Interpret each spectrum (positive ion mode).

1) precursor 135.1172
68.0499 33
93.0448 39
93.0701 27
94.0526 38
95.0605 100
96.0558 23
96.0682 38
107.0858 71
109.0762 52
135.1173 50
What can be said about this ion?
Ion formula C10H15+; adduct and structure open. A better scan would help confirm this. Some main peaks are unassigned, so the spectrum may be mixed. Retention time: 410 s.

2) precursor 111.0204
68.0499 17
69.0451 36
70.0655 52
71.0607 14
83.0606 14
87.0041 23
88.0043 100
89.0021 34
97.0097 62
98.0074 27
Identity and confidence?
Unassigned. Retention time: 412 s.

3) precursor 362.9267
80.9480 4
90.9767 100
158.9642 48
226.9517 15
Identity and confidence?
Likely inorganic or metal-containing ion. Confidence 0.80. Retention time: 393 s.

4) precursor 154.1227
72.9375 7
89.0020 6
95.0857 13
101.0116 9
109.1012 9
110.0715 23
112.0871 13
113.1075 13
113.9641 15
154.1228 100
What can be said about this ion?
Ion formula C9H16NO+; adduct and structure open. Retention time: 399 s.

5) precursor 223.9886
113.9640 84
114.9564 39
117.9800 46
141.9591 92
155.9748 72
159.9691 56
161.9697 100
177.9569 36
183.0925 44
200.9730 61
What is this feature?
Likely inorganic or metal-containing ion. Confidence 0.80. Retention time: 399 s.

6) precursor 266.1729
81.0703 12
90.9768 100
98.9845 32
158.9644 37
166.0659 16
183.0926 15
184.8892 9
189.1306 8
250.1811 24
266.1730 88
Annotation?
Ion formula C13H25NNaO3+; adduct and structure open. Another ion of the same compound would help confirm this. Some main peaks are unassigned, so the spectrum may be mixed. Retention time: 414 s.

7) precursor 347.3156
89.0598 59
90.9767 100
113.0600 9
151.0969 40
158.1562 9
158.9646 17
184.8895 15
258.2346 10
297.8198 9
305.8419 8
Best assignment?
Tentative composition C20H43O4+. Some main peaks are unassigned, so the spectrum may be mixed. Retention time: 398 s.

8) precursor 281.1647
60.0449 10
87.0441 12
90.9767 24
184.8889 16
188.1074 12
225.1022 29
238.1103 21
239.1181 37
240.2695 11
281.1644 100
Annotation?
Mass differences fit C3H6 to 239.1181, C4H8 to 225.1022. By mass alone: 87.0441 C4H7O2+, 60.0449 C2H6NO+. Retention time: 403 s.

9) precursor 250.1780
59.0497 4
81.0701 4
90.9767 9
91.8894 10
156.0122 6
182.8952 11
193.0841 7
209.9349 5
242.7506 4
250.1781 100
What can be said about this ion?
Ion formula C13H25NNaO2+; adduct and structure open. Another ion of the same compound would help confirm this. Retention time: 385 s.

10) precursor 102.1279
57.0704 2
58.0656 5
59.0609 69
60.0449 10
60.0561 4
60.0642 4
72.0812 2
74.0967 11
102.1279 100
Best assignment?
Ion formula C6H16N+; adduct and structure open. Retention time: 401 s.

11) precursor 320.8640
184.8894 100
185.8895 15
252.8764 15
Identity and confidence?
Likely inorganic or metal-containing ion. Confidence 0.80. Retention time: 405 s.

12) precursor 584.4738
89.0598 100 C4H9O2+
100.0288 5
133.0863 46 C6H13O3+
174.0576 5
177.1125 14 C8H17O4+
193.8663 6
260.2305 6
301.2600 5
371.2276 13 C16H35O9+
409.7198 5
Annotation?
[M+NH4]+ of C30H62O9; a weak lead is CCCCCCCCCCCCCCOCCOCCOCCOCCOCCOCCOCCOCCO or something close to it. Likely class: Organooxygen compounds. A better scan would help confirm this. Confidence 0.59. Retention time: 391 s.
Ranked candidates for C30H62O9 [M+NH4]+: CCCCCCCCCCCCCCOCCOCCOCCOCCOCCOCCOCCOCCO, p=0.59; not listed, p=0.41

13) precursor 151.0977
88.0044 97
89.0598 44
97.0096 60
100.0140 27
109.0763 36 C6H9N2+ (loss of CH2N2)
110.0716 72 C5H8N3+ (loss of C2H3N)
111.0793 68
112.0871 26 C5H10N3+ (loss of C2HN)
122.0717 27 C6H8N3+ (loss of CH3N)
151.0981 100 C7H11N4+ (precursor)
Annotation?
Tentative composition C7H11N4+. A better scan would help confirm this. Confidence 0.84. Retention time: 412 s.

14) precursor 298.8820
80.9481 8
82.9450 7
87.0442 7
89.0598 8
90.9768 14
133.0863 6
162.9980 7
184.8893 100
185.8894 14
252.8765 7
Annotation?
Likely inorganic or metal-containing ion. Confidence 0.80. Retention time: 396 s.

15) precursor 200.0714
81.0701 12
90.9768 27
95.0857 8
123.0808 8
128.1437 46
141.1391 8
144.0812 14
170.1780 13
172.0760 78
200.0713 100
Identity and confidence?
Mass differences fit CO to 172.0760. By mass alone: 144.0812 C10H10N+, 123.0808 C8H11O+. Retention time: 385 s.

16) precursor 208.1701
59.0370 47
67.0546 44 C5H7+
81.0701 100 C6H9+
93.0700 46 C7H9+
95.0856 74 C7H11+
107.0857 57 C8H11+
114.0917 47 C6H12NO+ (loss of C7H10)
131.0860 38 C10H11+ (loss of C3H11NO)
173.1328 100 C13H17+ (loss of H2O + NH3)
191.1438 30 C13H19O+ (loss of NH3)
Identity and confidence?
A weak lead: FA 13:3 amide, C13H21NO, [M+H]+. Confidence 0.54. Retention time: 413 s.

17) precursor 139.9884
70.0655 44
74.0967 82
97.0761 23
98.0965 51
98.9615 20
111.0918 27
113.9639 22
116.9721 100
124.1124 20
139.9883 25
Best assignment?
Likely inorganic or metal-containing ion. A better scan would help confirm this. Confidence 0.78. Retention time: 388 s.

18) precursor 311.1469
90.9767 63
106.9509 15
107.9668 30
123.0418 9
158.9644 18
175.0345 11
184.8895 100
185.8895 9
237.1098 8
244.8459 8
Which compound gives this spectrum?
Tentative composition C14H24NaO6+. This spectrum alone may not be enough to confirm it. Some main peaks are unassigned, so the spectrum may be mixed. Retention time: 405 s.

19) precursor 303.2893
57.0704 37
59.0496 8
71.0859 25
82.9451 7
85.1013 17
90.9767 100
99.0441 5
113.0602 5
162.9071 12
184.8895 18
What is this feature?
Ion formula C18H39O3+; adduct and structure open. Some main peaks are unassigned, so the spectrum may be mixed. Retention time: 408 s.

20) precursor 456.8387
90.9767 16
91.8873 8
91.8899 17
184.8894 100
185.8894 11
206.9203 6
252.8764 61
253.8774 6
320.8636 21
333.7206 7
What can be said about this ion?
Likely inorganic or metal-containing ion. Confidence 0.80. Retention time: 390 s.

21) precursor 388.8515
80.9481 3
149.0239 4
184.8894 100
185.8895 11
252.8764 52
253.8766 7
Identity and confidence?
Likely inorganic or metal-containing ion. Confidence 0.80. Retention time: 407 s.

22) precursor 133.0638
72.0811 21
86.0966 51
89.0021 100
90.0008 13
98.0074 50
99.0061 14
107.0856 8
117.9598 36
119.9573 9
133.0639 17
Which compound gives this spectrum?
By mass alone: 86.0966 C5H12N+, 72.0811 C4H10N+. Often a marker: 86.0966 (leucine or isoleucine immonium); isomers are possible. Retention time: 406 s.

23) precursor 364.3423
80.9480 5
89.0598 79
90.9767 9
107.0703 5 C4H11O3+
133.0863 11
151.0967 100 C6H15O4+
152.1001 5
158.9642 4
184.8892 6
Which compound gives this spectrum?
[M+NH4]+ of C20H42O4; a weak lead is 2-[2-(2-tetradecoxyethoxy)ethoxy]ethanol, CCCCCCCCCCCCCCOCCOCCOCCO or something close to it. Confidence 0.52. Retention time: 397 s.
Ranked candidates for C20H42O4 [M+NH4]+: 2-[2-(2-tetradecoxyethoxy)ethoxy]ethanol, CCCCCCCCCCCCCCOCCOCCOCCO, p=0.52; 2-[2-(2-tetradecan-2-yloxyethoxy)ethoxy]ethanol, CCCCCCCCCCCCC(C)OCCOCCOCCO, p=0.05; not listed, p=0.43

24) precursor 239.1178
89.0597 11
90.9767 36
123.0808 10 C8H11O+
133.0862 7
146.0604 32 C9H8NO+ (loss of C6H7N)
147.0682 28 C9H9NO+•
160.0758 6 C10H10NO+ (loss of C5H5N)
198.0920 7 C13H12NO+ (loss of C2H3N)
211.1234 7 C14H15N2+ (loss of CO)
239.1179 100 C15H15N2O+ (precursor)
Identity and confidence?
Tentative composition C15H15N2O+. This spectrum alone may not be enough to confirm it. Confidence 0.84. Retention time: 396 s.

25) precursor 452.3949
57.0704 4 C4H9+
89.0598 100
90.9767 7
133.0863 65
134.0897 5
151.0969 6 C6H15O4+
177.1125 14
195.1235 4 C8H19O5+
239.1491 69 C10H23O6+
240.1526 8
What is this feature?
Likely CCCCCCCCCCCCCCOCCOCCOCCOCCOCCO or a close isomer (C24H50O6, [M+NH4]+). Likely class: Organooxygen compounds. Confidence 0.74. Retention time: 394 s.
Ranked candidates for C24H50O6 [M+NH4]+: CCCCCCCCCCCCCCOCCOCCOCCOCCOCCO, p=0.74; not listed, p=0.26

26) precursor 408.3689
89.0598 98
90.0634 4
90.9766 5
107.0705 8 C4H11O3+
133.0863 50
151.0967 7 C6H15O4+
177.1127 8
184.8892 7
195.1233 100 C8H19O5+
196.1269 9
Annotation?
[M+NH4]+ of C22H46O5; a weak lead is 2-[2-[2-(2-tetradecoxyethoxy)ethoxy]ethoxy]ethanol, CCCCCCCCCCCCCCOCCOCCOCCOCCO or something close to it. Likely class: Organooxygen compounds. Confidence 0.63. Retention time: 395 s.
Ranked candidates for C22H46O5 [M+NH4]+: 2-[2-[2-(2-tetradecoxyethoxy)ethoxy]ethoxy]ethanol, CCCCCCCCCCCCCCOCCOCCOCCOCCO, p=0.63; not listed, p=0.37

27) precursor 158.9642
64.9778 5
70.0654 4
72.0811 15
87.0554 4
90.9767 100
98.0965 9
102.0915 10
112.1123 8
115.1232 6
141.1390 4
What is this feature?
Unassigned. Retention time: 402 s.

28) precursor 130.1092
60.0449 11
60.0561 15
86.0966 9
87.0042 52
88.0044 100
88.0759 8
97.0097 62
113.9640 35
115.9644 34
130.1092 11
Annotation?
Tentative composition C4H12N5+. Some main peaks are unassigned, so the spectrum may be mixed. Retention time: 391 s.

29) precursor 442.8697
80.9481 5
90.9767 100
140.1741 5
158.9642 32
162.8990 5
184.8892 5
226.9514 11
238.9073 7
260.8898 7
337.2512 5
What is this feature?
Likely inorganic or metal-containing ion. Confidence 0.80. Retention time: 394 s.

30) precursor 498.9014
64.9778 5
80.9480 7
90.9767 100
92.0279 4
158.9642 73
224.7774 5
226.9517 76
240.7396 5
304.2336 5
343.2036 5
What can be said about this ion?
Likely salt cluster ion: C7H3O10F6Na6+. Confidence 0.96. Retention time: 401 s.

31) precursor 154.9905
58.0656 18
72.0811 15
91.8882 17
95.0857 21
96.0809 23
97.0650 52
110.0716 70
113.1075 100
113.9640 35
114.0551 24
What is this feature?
Likely inorganic or metal-containing ion. A better scan would help confirm this. Confidence 0.78. Retention time: 390 s.

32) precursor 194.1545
60.0449 8 C2H6NO+
89.0598 36
93.0698 12 C7H9+
107.0857 8 C8H11+ (loss of C4H9NO)
124.0873 6
133.0863 7
135.0443 19
135.1172 100 C10H15+ (loss of C2H5NO)
136.1207 10
194.1545 35 C12H20NO+ (precursor)
Which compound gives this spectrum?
Tentative composition C12H20NO+. A better scan would help confirm this. Confidence 0.84. Retention time: 398 s.

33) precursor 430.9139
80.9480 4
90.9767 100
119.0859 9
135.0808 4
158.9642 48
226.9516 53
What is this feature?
Likely salt cluster ion: C6H6O12Na7+. Confidence 0.84. Retention time: 404 s.

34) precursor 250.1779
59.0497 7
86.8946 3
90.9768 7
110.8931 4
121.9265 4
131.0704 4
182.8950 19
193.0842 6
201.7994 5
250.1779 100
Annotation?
Ion formula C13H25NNaO2+; adduct and structure open. Another ion of the same compound would help confirm this. Retention time: 406 s.

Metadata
Acquired on: Q Exactive
Sample metadata: run type: blank
Dataset: IBD Stool Samples Metabolomics
